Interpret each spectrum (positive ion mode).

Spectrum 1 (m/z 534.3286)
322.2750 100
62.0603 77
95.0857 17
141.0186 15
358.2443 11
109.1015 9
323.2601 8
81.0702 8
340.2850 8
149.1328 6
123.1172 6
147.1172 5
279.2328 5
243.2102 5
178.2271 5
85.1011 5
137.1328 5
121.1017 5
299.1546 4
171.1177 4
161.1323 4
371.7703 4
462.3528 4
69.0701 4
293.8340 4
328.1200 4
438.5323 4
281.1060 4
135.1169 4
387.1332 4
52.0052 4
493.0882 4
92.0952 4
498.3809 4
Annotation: Ion C26H48NO10+, likely [M+H]+ of C26H47NO10; structure open. Energy setting: 40.
Fragment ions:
  340.2850 C20H38NO3+
  322.2750 C20H36NO2+
  279.2328 C18H31O2+
  243.2102 C18H27+
  171.1177 C13H15+
  161.1323 C12H17+
  149.1328 C11H17+
  147.1172 C11H15+
  141.0186 C6H5O4+
  137.1328 C10H17+
  135.1169 C10H15+
  123.1172 C9H15+
  121.1017 C9H13+
  109.1015 C8H13+
  95.0857 C7H11+
  85.1011 C6H13+
  81.0702 C6H9+
  69.0701 C5H9+
  62.0603 C2H8NO+

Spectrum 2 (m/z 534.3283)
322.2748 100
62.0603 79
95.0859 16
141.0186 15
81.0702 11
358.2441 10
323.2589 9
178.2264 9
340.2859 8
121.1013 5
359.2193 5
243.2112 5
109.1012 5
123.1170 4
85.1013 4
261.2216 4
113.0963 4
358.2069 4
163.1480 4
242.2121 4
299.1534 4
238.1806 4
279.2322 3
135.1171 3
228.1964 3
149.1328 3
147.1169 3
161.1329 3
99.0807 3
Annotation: Ion C26H48NO10+, likely [M+H]+ of C26H47NO10; structure open. Energy setting: 40.
Fragment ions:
  358.2069 C14H32NO9+
  340.2859 C20H38NO3+
  323.2589 C20H35O3+
  322.2748 C20H36NO2+
  261.2216 C18H29O+
  243.2112 C18H27+
  163.1480 C12H19+
  141.0186 C6H5O4+
  123.1170 C9H15+
  121.1013 C9H13+
  113.0963 C7H13O+
  109.1012 C8H13+
  95.0859 C7H11+
  85.1013 C6H13+
  81.0702 C6H9+
  62.0603 C2H8NO+

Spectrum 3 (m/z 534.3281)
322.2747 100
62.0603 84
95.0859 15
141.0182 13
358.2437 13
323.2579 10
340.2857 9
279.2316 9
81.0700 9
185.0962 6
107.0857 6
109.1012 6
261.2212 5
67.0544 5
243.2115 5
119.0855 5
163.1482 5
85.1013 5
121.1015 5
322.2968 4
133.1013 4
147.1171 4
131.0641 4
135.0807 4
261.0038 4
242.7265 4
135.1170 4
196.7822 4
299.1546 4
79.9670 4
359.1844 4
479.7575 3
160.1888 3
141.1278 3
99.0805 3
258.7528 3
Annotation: Ion C26H48NO10+, likely [M+H]+ of C26H47NO10; structure open. Energy setting: 40.
Fragment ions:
  340.2857 C20H38NO3+
  323.2579 C20H35O3+
  322.2747 C20H36NO2+
  279.2316 C18H31O2+
  261.2212 C18H29O+
  243.2115 C18H27+
  185.0962 C13H13O+
  163.1482 C12H19+
  141.0182 C6H5O4+
  133.1013 C10H13+
  121.1015 C9H13+
  119.0855 C9H11+
  109.1012 C8H13+
  107.0857 C8H11+
  95.0859 C7H11+
  85.1013 C6H13+
  81.0700 C6H9+
  67.0544 C5H7+
  62.0603 C2H8NO+

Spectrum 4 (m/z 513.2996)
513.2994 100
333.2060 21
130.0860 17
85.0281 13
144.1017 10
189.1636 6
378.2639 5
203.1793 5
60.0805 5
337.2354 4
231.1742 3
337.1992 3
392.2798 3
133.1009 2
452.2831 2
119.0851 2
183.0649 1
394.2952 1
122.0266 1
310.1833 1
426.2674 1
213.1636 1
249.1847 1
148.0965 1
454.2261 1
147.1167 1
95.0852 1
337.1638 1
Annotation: Fragments with one fitting formula: 144.1017 C7H14NO2+, 130.0860 C6H12NO2+, 85.0281 C4H5O2+, 60.0805 C3H10N+. Commonly read as 85.0281 (the acylcarnitine marker), though other structures fit. No formula scored well. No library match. Energy setting: 25.

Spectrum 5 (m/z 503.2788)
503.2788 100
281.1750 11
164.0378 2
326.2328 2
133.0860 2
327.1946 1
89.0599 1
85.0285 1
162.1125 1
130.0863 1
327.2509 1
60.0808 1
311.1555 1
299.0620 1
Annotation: Fragments with one fitting formula: 162.1125 C7H16NO3+, 133.0860 C6H13O3+, 130.0863 C6H12NO2+, 89.0599 C4H9O2+, 85.0285 C4H5O2+, 60.0808 C3H10N+. Candidate ion formulas, none certain: C24H43N2O7S+, score 0.21. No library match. Energy setting: 20.

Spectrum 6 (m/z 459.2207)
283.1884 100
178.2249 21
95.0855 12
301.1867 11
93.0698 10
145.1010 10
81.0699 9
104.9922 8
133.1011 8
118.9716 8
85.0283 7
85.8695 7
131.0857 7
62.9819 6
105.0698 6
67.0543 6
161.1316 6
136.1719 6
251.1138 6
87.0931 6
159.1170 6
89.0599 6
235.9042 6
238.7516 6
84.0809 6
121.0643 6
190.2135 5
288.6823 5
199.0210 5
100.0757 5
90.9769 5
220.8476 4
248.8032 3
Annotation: Best ion formula, uncertain: C20H36NaO10+. Energy setting: 50.
Fragment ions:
  283.1884 C14H28NaO4+
  251.1138 C10H19O7+
  199.0210 C6H8NaO6+
  159.1170 C12H15+
  145.1010 C11H13+
  133.1011 C10H13+
  131.0857 C10H11+
  121.0643 C8H9O+
  105.0698 C8H9+
  95.0855 C7H11+
  93.0698 C7H9+
  89.0599 C4H9O2+
  85.0283 C4H5O2+
  81.0699 C6H9+
  67.0543 C5H7+

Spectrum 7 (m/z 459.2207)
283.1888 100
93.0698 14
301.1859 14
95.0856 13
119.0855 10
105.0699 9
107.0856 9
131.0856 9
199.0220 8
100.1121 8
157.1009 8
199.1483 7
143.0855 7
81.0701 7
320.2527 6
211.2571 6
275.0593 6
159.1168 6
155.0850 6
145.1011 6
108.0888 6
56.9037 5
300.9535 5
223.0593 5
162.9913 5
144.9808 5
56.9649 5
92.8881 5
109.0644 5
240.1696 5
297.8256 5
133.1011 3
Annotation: Precursor loses C6H8O6 to 283.1888. Fragments with one fitting formula: 159.1168 C12H15+, 145.1011 C11H13+, 143.0855 C11H11+, 131.0856 C10H11+, 119.0855 C9H11+, 107.0856 C8H11+, 105.0699 C8H9+, 100.1121 C6H14N+, 95.0856 C7H11+, 93.0698 C7H9+, 81.0701 C6H9+. No formula scored well. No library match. Energy setting: 50.

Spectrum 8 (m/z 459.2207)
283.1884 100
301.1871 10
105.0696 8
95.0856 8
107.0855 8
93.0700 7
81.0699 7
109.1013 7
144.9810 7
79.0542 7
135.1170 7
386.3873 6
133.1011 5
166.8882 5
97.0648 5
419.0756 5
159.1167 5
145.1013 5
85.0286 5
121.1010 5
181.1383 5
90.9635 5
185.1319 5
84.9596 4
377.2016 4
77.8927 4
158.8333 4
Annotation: Precursor loses C6H8O6 to 283.1884. Fragments with one fitting formula: 135.1170 C10H15+, 133.1011 C10H13+, 109.1013 C8H13+, 107.0855 C8H11+, 105.0696 C8H9+, 97.0648 C6H9O+, 95.0856 C7H11+, 93.0700 C7H9+, 81.0699 C6H9+, 79.0542 C6H7+. Candidate ion formulas, none certain: C20H36NaO10+, score 0.25. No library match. Energy setting: 50.

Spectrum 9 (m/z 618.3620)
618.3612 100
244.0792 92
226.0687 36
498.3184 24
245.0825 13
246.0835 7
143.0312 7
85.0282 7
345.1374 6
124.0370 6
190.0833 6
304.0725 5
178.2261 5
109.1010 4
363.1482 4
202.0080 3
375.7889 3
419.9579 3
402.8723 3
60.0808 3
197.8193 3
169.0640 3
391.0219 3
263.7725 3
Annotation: [M+Na]+ of C32H53NO9; a weak lead is CC(=O)NC1C(OC2CCC3(C)C(C2)CC(O)C2C3CCC3(C)C(C(C)CCC(=O)O)CCC23)OC(CO)C(O)C1O or something close to it. Likely class: Steroids and steroid derivatives. Energy setting: 40.
Fragment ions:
  618.3612 C32H53NNaO9+ (precursor)
  498.3184 C28H45NNaO5+
  244.0792 C8H15NNaO6+
  226.0687 C8H13NNaO5+
  190.0833 C9H13NNaO2+
  143.0312 C4H8NaO4+
  124.0370 C4H7NNaO2+
  109.1010 C8H13+
  85.0282 C4H5O2+
Chance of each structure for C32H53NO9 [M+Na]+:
  11% CC(=O)NC1C(OC2CCC3(C)C(C2)CC(O)C2C3CCC3(C)C(C(C)CCC(=O)O)CCC23)OC(CO)C(O)C1O
  11% CC(=O)NC1C(OC2CC3C4CCC(C(C)CCC(=O)O)C4(C)CCC3C3(C)CCC(O)CC23)OC(CO)C(O)C1O
  9% CC(=O)NC1C(OC2CCC3(C)C(CCC4C3CC(O)C3(C)C(C(C)CCC(=O)O)CCC43)C2)OC(CO)C(O)C1O
  6% CC(=O)NC1C(OC2CC3CC(O)CCC3(C)C3CCC4(C)C(C(C)CCC(=O)O)CCC4C23)OC(CO)C(O)C1O
  5% CC(=O)NC1C(OC2CCC3(C)C(C2)C(O)CC2C4CCC(C(C)CCC(=O)O)C4(C)CCC23)OC(CO)C(O)C1O
  58% not listed

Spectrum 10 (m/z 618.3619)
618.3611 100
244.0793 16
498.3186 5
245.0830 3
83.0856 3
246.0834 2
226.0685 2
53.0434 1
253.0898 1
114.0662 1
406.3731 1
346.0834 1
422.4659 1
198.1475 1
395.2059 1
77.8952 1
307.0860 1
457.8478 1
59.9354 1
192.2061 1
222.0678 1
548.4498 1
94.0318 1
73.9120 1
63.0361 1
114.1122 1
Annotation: Best ion formula, uncertain: C32H53NNaO9+. Likely class: Steroids and steroid derivatives. Energy setting: 30.
Fragment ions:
  618.3611 C32H53NNaO9+ (precursor)
  498.3186 C28H45NNaO5+
  395.2059 C21H31O7+
  244.0793 C8H15NNaO6+
  226.0685 C8H13NNaO5+
  198.1475 C9H21NNaO2+
  83.0856 C6H11+
Chance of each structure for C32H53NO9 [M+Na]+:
  19% CC(=O)NC1C(OC2CCC3(C)C(CCC4C3CC(O)C3(C)C(C(C)CCC(=O)O)CCC43)C2)OC(CO)C(O)C1O
  11% CC(=O)NC1C(OC2CCC3(C)C(C2)CC(O)C2C3CCC3(C)C(C(C)CCC(=O)O)CCC23)OC(CO)C(O)C1O
  9% CC(=O)NC1C(OC2CC3C4CCC(C(C)CCC(=O)O)C4(C)CCC3C3(C)CCC(O)CC23)OC(CO)C(O)C1O
  6% CC(=O)NC1C(OC2CCC3(C)C(C2)C(O)CC2C4CCC(C(C)CCC(=O)O)C4(C)CCC23)OC(CO)C(O)C1O
  55% not listed

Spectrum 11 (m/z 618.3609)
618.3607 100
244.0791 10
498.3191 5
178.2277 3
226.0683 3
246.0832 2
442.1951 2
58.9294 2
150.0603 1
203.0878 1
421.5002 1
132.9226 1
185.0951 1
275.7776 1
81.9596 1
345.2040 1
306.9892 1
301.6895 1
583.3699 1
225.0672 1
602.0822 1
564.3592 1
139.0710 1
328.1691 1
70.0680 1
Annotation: Ion formula C32H53NNaO9+; adduct and structure open. This scan alone may not settle the call. Energy setting: 30.

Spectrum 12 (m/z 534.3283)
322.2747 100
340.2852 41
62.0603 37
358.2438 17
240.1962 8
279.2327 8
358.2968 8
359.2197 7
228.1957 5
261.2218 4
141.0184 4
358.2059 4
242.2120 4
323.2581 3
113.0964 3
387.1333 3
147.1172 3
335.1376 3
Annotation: Ion C26H48NO10+, likely [M+H]+ of C26H47NO10; structure open. Energy setting: 30.
Fragment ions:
  358.2968 C20H40NO4+
  340.2852 C20H38NO3+
  322.2747 C20H36NO2+
  279.2327 C18H31O2+
  261.2218 C18H29O+
  240.1962 C14H26NO2+
  228.1957 C13H26NO2+
  141.0184 C6H5O4+
  62.0603 C2H8NO+

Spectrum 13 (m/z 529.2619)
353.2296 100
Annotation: Ion C24H42NaO11+, likely [M+Na]+ of C24H42O11; structure open. Energy setting: 30.
Fragment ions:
  353.2296 C18H34NaO5+

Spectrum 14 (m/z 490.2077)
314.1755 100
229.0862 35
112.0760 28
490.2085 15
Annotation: Ion C25H32NO9+, likely [M+H]+ of C25H31NO9; structure open. Energy setting: 20.
Fragment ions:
  490.2085 C25H32NO9+ (precursor)
  314.1755 C19H24NO3+
  229.0862 C14H13O3+
  112.0760 C6H10NO+
Chance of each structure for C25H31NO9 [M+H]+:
  15% COc1cc(C=CC=CC=CC(=O)N2CCCCC2)ccc1OC1OC(C(=O)O)C(O)C(O)C1O (in silico)
  85% not listed

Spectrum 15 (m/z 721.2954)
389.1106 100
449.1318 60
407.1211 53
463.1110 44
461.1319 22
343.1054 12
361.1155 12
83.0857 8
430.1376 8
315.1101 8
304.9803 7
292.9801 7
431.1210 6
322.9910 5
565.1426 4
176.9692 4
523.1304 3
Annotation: Fragments with one fitting formula: 83.0857 C6H11+. Candidate ion formulas, none certain: C36H46N2NaO12+, score 0.18. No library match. Energy setting: 20.

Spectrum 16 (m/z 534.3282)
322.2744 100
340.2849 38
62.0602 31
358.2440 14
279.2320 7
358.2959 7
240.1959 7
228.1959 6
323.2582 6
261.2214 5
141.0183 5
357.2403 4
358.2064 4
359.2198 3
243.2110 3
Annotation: Ion C26H48NO10+, likely [M+H]+ of C26H47NO10; structure open. Energy setting: 30.
Fragment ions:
  358.2959 C20H40NO4+
  340.2849 C20H38NO3+
  323.2582 C20H35O3+
  322.2744 C20H36NO2+
  279.2320 C18H31O2+
  261.2214 C18H29O+
  240.1959 C14H26NO2+
  228.1959 C13H26NO2+
  141.0183 C6H5O4+
  62.0602 C2H8NO+

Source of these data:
Organism listed for the study: Homo sapiens
Title: Recurrent unidentified spectra of human urine (consensus spectra)
